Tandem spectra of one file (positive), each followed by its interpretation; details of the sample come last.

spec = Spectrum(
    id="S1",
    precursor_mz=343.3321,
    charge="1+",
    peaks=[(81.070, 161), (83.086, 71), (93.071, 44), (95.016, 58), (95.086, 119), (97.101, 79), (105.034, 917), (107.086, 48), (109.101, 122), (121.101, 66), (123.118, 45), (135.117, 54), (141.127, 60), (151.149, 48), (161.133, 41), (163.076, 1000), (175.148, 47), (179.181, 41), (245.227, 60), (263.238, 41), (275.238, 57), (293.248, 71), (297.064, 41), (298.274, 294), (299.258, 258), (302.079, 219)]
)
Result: Composition C20H43N2O2+; not identified further. This scan alone may not settle the call. Retention time: 10.5 min.

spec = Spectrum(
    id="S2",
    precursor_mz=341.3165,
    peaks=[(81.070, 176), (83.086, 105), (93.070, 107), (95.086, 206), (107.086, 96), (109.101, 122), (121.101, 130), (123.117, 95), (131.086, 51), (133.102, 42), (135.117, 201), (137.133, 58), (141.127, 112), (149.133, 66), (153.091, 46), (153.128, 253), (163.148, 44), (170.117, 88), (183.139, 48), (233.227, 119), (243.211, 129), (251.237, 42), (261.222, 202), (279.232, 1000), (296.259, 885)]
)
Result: Losses from the precursor: C2H7N to 296.259. Fragments with one fitting formula: 153.128 C10H17O+, 149.133 C11H17+, 141.127 C9H17O+, 137.133 C10H17+, 135.117 C10H15+, 131.086 C10H11+, 123.117 C9H15+, 121.101 C9H13+, 109.101 C8H13+, 107.086 C8H11+, 95.086 C7H11+, 93.070 C7H9+, 83.086 C6H11+, 81.070 C6H9+. Ranked ion formulas (unconfirmed): C20H41N2O2+ 0.32. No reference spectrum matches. Retention time: 10.3 min.

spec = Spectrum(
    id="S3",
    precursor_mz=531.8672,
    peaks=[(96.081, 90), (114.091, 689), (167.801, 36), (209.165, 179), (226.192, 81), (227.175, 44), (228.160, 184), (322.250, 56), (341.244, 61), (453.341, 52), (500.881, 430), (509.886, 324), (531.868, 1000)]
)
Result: Fragments with one fitting formula: 114.091 C6H12NO+, 96.081 C6H10N+. No confident formula. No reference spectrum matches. Retention time: 5.8 min.

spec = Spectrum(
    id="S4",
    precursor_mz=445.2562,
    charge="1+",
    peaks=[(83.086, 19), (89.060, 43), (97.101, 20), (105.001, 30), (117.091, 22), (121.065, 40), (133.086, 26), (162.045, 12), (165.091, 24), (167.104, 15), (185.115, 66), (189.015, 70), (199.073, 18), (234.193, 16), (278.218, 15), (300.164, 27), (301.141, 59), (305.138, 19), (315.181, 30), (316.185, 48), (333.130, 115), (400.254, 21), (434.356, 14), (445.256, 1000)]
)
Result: Ion formula probably C24H38NaO6+. (p = 0.63). Retention time: 10.5 min.
Peak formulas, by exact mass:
  83.086 C6H11+
  97.101 C7H13+
  117.091 C6H13O2+
  121.065 C8H9O+
  165.091 C10H13O2+
  167.104 C8H16NaO2+
  185.115 C8H18NaO3+
  189.015 C8H6NaO4+
  199.073 C11H12NaO2+
  301.141 C16H22NaO4+
  305.138 C17H21O5+
  315.181 C16H27O6+
  333.130 C16H22NaO6+
  445.256 precursor

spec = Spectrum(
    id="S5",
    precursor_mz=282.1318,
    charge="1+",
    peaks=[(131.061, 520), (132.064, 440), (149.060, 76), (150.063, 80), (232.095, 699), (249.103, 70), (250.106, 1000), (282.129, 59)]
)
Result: Ion formula probably C12H21NNaO5+. This ion alone may not settle the call. (p = 0.58). Retention time: 5.1 min.
Peak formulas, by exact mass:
  149.060 C9H9O2+
  250.106 C11H17NNaO4+
  282.129 precursor

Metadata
Acquired on: Q Exactive
Method: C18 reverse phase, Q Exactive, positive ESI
Run type: blank
Project: Lab ETNP 2017 and 2018
Tags: DOM, marine metabolomes
Repository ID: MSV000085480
